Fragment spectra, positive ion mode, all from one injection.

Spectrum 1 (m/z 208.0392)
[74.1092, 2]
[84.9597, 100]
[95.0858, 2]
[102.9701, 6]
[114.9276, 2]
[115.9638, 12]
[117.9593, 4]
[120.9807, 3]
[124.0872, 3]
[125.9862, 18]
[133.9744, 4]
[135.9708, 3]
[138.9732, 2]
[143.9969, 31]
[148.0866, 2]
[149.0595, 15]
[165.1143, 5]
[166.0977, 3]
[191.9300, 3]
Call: Probably not a sample metabolite as such: calcium adduct ion, CaC7H10N3O2+. RT 421 s.

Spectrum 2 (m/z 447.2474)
[54.0764, 2]
[57.0703, 12] (C4H9+)
[81.0700, 3] (C6H9+)
[95.0857, 5] (C7H11+)
[109.0999, 3]
[125.9326, 3]
[134.9817, 53] (CH5NaO4P+)
[155.0102, 14]
[183.0415, 17]
[209.0188, 7] (C4H11NaO6P+)
[264.2398, 4]
[313.2718, 34]
[335.2524, 6]
[353.2664, 4] (C19H38NaO4+ loss of CH3O3P)
[447.2479, 100] (C20H41NaO7P+ precursor)
Call: Tentatively CCCCCCCCCCCCCCCC(=O)OCC(O)COP(=O)(O)OC or a related isomer (C20H41O7P, [M+Na]+). Class: Glycerophospholipids. RT 417 s.
Candidates for C20H41O7P [M+Na]+, with the chance of each: CCCCCCCCCCCCCCCC(=O)OCC(O)COP(=O)(O)OC 0.56; CCCCCCCCCCCCCCCC(=O)OC(CO)COP(=O)(O)OC (in silico) 0.05; none of these 0.39

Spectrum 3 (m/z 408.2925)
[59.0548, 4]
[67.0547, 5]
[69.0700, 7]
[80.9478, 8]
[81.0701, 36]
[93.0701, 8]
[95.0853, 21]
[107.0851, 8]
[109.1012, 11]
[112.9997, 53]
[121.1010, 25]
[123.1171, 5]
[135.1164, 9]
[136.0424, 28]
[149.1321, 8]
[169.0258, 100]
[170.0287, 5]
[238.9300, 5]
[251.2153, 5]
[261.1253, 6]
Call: Composition C24H42NO2S+; not identified further. This scan alone may not settle the call. Much of the strong signal is not assigned to this ion. RT 413 s.

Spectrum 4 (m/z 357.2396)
[90.9767, 28]
[108.0353, 6]
[168.0356, 6]
[251.9536, 6]
[295.8865, 6]
[325.2137, 86] (C20H30NaO2+ loss of CH4O)
[326.2154, 7]
[357.2393, 100] (C21H34NaO3+ precursor)
Call: Best ion formula, uncertain: C21H34NaO3+. This scan alone may not settle the call. RT 413 s.

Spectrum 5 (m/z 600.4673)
[87.0441, 5] (C4H7O2+)
[89.0597, 100] (C4H9O2+)
[131.0704, 2]
[133.0857, 67] (C6H13O3+)
[177.1121, 19] (C8H17O4+)
[221.1381, 2]
[327.1994, 2]
[371.2266, 2]
[415.2539, 12] (C18H39O10+)
Call: [M+NH4]+ of C30H62O10; probably Polidocanol, CCCCCCCCCCCCOCCOCCOCCOCCOCCOCCOCCOCCOCCO or a near isomer. Class: Organooxygen compounds. RT 416 s.
Candidates for C30H62O10 [M+NH4]+, with the chance of each: Polidocanol, CCCCCCCCCCCCOCCOCCOCCOCCOCCOCCOCCOCCOCCO 0.86; none of these 0.14

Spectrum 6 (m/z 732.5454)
[86.0963, 6]
[89.0597, 100] (C4H9O2+)
[91.0408, 5]
[102.8488, 5]
[133.0859, 45] (C6H13O3+)
[166.8829, 5]
[177.1120, 10] (C8H17O4+)
[184.0738, 9]
[187.9059, 5]
[250.0214, 6]
[359.3540, 6]
[379.6697, 5]
[526.5047, 6]
Call: Tentatively CCCCCCCCCCCCOCCOCCOCCOCCOCCOCCOCCOCCOCCOCCOCCOCCO or a related isomer (C36H74O13, [M+NH4]+). Class: Organooxygen compounds. RT 414 s.
Candidates for C36H74O13 [M+NH4]+, with the chance of each: CCCCCCCCCCCCOCCOCCOCCOCCOCCOCCOCCOCCOCCOCCOCCOCCO 0.57; CCCCCCCCCCCCC(O)COCCOCCOCCOCCOCCOCCOCCOCCOCCOCCOCCO 0.03; none of these 0.40

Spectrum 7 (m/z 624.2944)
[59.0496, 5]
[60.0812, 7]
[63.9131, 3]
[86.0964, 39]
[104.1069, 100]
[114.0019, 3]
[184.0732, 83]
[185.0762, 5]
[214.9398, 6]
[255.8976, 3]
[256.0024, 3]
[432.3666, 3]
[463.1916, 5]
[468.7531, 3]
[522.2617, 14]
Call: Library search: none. No formula scored well. Fragments with one fitting formula: 104.1069 C5H14NO+, 86.0964 C5H12N+, 60.0812 C3H10N+. Possible markers: 104.1069 (choline). RT 411 s.

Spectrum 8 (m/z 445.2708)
[58.0389, 3]
[85.0287, 5] (C4H5O2+)
[95.0853, 5] (C7H11+)
[98.9841, 28] (H4O4P+)
[137.8871, 4]
[155.0103, 83] (C3H8O5P+)
[183.0415, 100] (C5H12O5P+)
[209.0464, 4]
[276.2970, 3]
[319.3451, 3]
[322.8263, 4]
Call: Best ion formula, uncertain: C23H42O6P+. This ion alone may not settle the call. RT 408 s.

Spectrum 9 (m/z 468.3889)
[87.0441, 2]
[89.0597, 100]
[107.0702, 2]
[133.0858, 60]
[134.0896, 1]
[156.9639, 1]
[177.1120, 18]
[183.0416, 1]
[195.1224, 4] (C8H19O5+)
[239.1483, 3]
[283.1744, 47] (C12H27O7+)
[284.1783, 2]
Call: C24H54NO7+; most likely C24H50O7 as [M+NH4]+. No structure assigned. Class: Organooxygen compounds. RT 421 s.
Candidates for C24H50O7 [M+NH4]+, with the chance of each: Hexaethylene glycol monododecyl ether, CCCCCCCCCCCCOCCOCCOCCOCCOCCOCCO 0.38; CCCCCCCCCCC(C)OCCOCCOCCOCCOCCOCCO (in silico) 0.05; none of these 0.57

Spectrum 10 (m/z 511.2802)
[81.0700, 11] (C6H9+)
[88.0392, 55]
[89.0427, 9]
[93.0698, 8] (C7H9+)
[95.0858, 8] (C7H11+)
[98.9840, 63] (H4O4P+)
[107.0853, 6] (C8H11+)
[119.0857, 8] (C9H11+)
[127.0154, 100] (C2H8O4P+)
[131.0853, 8] (C10H11+)
[135.1168, 7] (C10H15+)
[143.0856, 7] (C11H11+)
[145.1011, 8] (C11H13+)
[155.0106, 29] (C3H8O5P+)
[157.1015, 9] (C12H13+)
[169.1003, 6] (C13H13+)
[171.1169, 9] (C13H15+)
[175.1486, 6] (C13H19+)
[181.1009, 5] (C14H13+)
[183.0409, 35] (C5H12O5P+)
[184.0721, 6]
[199.1483, 7] (C15H19+)
[201.0519, 33] (C5H14O6P+)
[201.1631, 7] (C15H21+)
[211.1474, 6] (C16H19+)
[213.1647, 9]
[227.1792, 6] (C17H23+)
[269.2251, 12]
[293.2257, 33] (C22H29+)
[311.2363, 49] (C22H31O+)
[318.0273, 6]
[319.3401, 6]
[385.2744, 30] (C25H37O3+)
[454.6597, 6]
[473.1182, 6]
[509.0847, 6]
Call: Best ion formula, uncertain: C27H44O7P+. This scan alone may not settle the call. RT 407 s.
Candidates for C27H43O7P [M+H]+, with the chance of each: CCC=CCC=CCC=CCC=CCC=CCC=CCCC(=O)OCC(O)COP(=O)(O)OCC (in silico) 0.13; none of these 0.87

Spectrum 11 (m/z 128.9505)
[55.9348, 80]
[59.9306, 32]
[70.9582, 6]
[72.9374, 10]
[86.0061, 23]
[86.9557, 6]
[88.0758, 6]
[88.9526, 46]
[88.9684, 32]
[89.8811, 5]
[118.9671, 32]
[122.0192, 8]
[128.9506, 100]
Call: Reads as inorganic or metal-containing ion. RT 408 s.

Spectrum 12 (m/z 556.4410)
[73.0651, 1]
[87.0443, 3]
[89.0597, 100] (C4H9O2+)
[107.0701, 1]
[131.0701, 2]
[133.0857, 64] (C6H13O3+)
[134.0890, 2]
[177.1120, 16] (C8H17O4+)
[221.1381, 3]
[283.1746, 2]
[327.2023, 2]
[371.2271, 21] (C16H35O9+)
[372.2319, 1]
Call: [M+NH4]+ of C28H58O9; probably Octaethylene glycol monododecyl ether, CCCCCCCCCCCCOCCOCCOCCOCCOCCOCCOCCOCCO or a near isomer. RT 417 s.
Candidates for C28H58O9 [M+NH4]+, with the chance of each: Octaethylene glycol monododecyl ether, CCCCCCCCCCCCOCCOCCOCCOCCOCCOCCOCCOCCO 0.75; none of these 0.25

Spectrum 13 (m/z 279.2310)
[64.9778, 9]
[67.0546, 63] (C5H7+)
[69.0703, 7] (C5H9+)
[71.0857, 45] (C5H11+)
[80.9479, 85]
[81.0699, 73] (C6H9+)
[93.0697, 11] (C7H9+)
[95.0489, 12] (C6H7O+)
[95.0854, 60] (C7H11+)
[97.1009, 8] (C7H13+)
[99.0805, 43] (C6H11O+)
[105.0700, 10] (C8H9+)
[107.0853, 10] (C8H11+)
[109.1008, 45] (C8H13+)
[119.0852, 9] (C9H11+)
[121.1010, 11] (C9H13+)
[123.1171, 8] (C9H15+)
[127.1112, 9] (C8H15O+)
[147.1164, 37] (C11H15+)
[153.1273, 8] (C10H17O+)
[165.1272, 15] (C11H17O+)
[166.9739, 7]
[175.8742, 6]
[261.2203, 11] (C18H29O+ loss of H2O)
[279.2316, 100] (C18H31O2+ precursor)
Call: Composition C18H31O2+; not identified further. Class: Fatty Acyls. RT 409 s.

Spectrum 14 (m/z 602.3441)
[56.0296, 3]
[57.0703, 4] (C4H9+)
[60.0447, 17] (C2H6NO+)
[67.0545, 19] (C5H7+)
[69.0703, 5] (C5H9+)
[79.0544, 5] (C6H7+)
[81.0699, 20] (C6H9+)
[88.0393, 100] (C3H6NO2+)
[89.0598, 45] (C4H9O2+)
[90.0631, 9]
[91.0542, 8] (C7H7+)
[93.0699, 19] (C7H9+)
[95.0854, 23] (C7H11+)
[98.9841, 39] (H4O4P+)
[105.0697, 17] (C8H9+)
[106.0497, 68] (C3H8NO3+)
[107.0854, 11] (C8H11+)
[109.1007, 8] (C8H13+)
[119.0856, 6] (C9H11+)
[121.1010, 10] (C9H13+)
[131.0854, 4] (C10H11+)
[133.0855, 23] (C6H13O3+)
[133.1010, 6] (C10H13+)
[145.1013, 6] (C11H13+)
[147.1165, 7] (C11H15+)
[155.0105, 9] (C3H8O5P+)
[173.0204, 10] (C3H10O6P+)
[343.3001, 8] (C24H39O+)
[417.3359, 47] (C27H45O3+)
[419.9205, 5]
Call: Tentatively the lipid LPS 24:4 (C30H52NO9P, [M+H]+). RT 415 s.

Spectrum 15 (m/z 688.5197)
[58.0904, 1]
[61.9692, 1]
[87.0441, 11] (C4H7O2+)
[89.0597, 100] (C4H9O2+)
[131.0697, 2]
[133.0858, 61] (C6H13O3+)
[134.0896, 1]
[177.1117, 14] (C8H17O4+)
[217.0503, 2]
[221.1390, 2]
[297.6890, 2]
[503.3060, 2]
[563.6373, 1]
Call: C34H74NO12+; most likely C34H70O12 as [M+NH4]+. No structure assigned. Class: Organooxygen compounds. RT 415 s.
Candidates for C34H70O12 [M+NH4]+, with the chance of each: CCCCCCCCCCCCOCCOCCOCCOCCOCCOCCOCCOCCOCCOCCOCCO 0.36; CCCCCCCCCCC(C)OCCOCCOCCOCCOCCOCCOCCOCCOCCOCCOCCO (in silico) 0.04; none of these 0.60

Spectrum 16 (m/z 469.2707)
[57.0703, 3]
[67.0545, 5] (C5H7+)
[81.0699, 3]
[85.0285, 12] (C4H5O2+)
[91.0542, 2]
[93.0699, 2]
[95.0855, 6] (C7H11+)
[98.9841, 32] (H4O4P+)
[105.0696, 6] (C8H9+)
[107.0856, 3]
[119.0854, 8] (C9H11+)
[121.1011, 7] (C9H13+)
[127.0152, 2]
[131.0853, 2]
[133.1009, 12] (C10H13+)
[135.1162, 2]
[143.0851, 2]
[145.1008, 5] (C11H13+)
[147.1168, 3]
[155.0103, 84] (C3H8O5P+)
[157.1012, 5] (C12H13+)
[161.1326, 6] (C12H17+)
[163.1487, 2]
[171.1167, 8] (C13H15+)
[175.1481, 7] (C13H19+)
[183.0415, 100] (C5H12O5P+)
[185.1325, 8] (C14H17+)
[189.1635, 10] (C14H21+)
[199.1487, 6] (C15H19+)
[201.1636, 2]
[203.1791, 11] (C15H23+)
[245.2255, 6] (C18H29+)
[259.2423, 5] (C19H31+)
[269.2261, 27] (C20H29+)
[287.2364, 49] (C20H31O+)
[288.2401, 5]
Call: Best ion formula, uncertain: C25H42O6P+. This ion alone may not settle the call. RT 410 s.

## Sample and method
Organism or sample type: Mus musculus
Mass spectrometer: Q Exactive
Preparation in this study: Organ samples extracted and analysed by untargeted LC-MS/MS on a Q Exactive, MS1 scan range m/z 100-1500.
Sex: female
Data set: ABX 3D Mouse Plates 22-28
